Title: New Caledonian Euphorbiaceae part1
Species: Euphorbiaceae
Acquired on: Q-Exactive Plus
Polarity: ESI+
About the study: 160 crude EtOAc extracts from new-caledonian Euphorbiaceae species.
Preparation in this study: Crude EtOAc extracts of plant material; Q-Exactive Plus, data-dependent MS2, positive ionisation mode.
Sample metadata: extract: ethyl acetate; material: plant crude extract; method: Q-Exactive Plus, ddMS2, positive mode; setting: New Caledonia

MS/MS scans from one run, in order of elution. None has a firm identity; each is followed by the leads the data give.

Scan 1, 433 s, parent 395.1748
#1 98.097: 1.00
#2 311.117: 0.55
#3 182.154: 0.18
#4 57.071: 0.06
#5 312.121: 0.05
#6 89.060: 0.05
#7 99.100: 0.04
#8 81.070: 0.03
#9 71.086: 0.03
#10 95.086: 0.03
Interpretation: Small ions: 98.097 C6H12N+, 57.071 C4H9+.

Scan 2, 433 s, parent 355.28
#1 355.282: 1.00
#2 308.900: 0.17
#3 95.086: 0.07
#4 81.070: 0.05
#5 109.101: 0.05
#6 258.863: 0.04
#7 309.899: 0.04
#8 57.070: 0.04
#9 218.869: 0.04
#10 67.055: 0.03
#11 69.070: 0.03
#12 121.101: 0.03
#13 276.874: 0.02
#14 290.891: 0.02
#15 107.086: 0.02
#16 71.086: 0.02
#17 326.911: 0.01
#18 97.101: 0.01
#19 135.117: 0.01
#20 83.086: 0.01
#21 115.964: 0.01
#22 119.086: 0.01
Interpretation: Small ions: 109.101 C8H13+, 95.086 C7H11+, 81.070 C6H9+.

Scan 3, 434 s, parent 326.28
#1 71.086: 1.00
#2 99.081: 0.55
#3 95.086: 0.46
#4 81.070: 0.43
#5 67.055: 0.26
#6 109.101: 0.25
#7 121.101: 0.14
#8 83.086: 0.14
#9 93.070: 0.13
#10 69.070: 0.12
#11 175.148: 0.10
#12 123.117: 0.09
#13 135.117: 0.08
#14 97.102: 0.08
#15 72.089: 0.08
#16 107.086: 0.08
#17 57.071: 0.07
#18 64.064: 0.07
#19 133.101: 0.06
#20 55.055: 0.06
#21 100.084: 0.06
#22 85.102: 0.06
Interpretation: Small ions: 99.081 C6H11O+, 95.086 C7H11+, 71.086 C5H11+.

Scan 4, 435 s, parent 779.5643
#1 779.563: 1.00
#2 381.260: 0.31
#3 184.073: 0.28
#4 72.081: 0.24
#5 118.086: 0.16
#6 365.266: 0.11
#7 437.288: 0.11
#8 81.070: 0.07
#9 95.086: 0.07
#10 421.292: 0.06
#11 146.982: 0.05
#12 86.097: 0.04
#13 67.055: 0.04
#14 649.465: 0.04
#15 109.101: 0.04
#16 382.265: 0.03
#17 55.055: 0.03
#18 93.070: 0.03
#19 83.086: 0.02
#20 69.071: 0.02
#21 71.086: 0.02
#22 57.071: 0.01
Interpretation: Small ions: 118.086 C5H12NO2+, 81.070 C6H9+, 72.081 C4H10N+.

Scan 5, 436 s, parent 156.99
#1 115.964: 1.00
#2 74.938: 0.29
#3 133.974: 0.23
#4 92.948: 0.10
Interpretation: Likely inorganic or metal-containing ion.

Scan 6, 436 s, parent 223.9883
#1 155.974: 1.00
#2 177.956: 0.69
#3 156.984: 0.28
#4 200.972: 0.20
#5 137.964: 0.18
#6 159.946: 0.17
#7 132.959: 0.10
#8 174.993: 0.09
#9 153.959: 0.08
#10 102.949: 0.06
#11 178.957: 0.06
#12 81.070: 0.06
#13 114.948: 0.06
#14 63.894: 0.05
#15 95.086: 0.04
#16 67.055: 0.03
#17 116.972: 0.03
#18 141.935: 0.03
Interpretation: Likely inorganic or metal-containing ion.

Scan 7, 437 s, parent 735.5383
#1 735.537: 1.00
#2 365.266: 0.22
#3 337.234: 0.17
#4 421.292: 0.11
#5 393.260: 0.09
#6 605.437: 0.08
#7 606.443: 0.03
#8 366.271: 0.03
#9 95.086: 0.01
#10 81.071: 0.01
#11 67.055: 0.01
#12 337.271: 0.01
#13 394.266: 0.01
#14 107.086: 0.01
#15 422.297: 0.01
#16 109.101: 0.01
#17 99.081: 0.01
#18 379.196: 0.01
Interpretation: Small ions: 95.086 C7H11+, 81.071 C6H9+.

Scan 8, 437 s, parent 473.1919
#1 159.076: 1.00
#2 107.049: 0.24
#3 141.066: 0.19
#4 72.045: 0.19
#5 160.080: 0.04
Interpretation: Small ions: 159.076 C6H11N2O3+, 141.066 C6H9N2O2+, 107.049 C7H7O+.
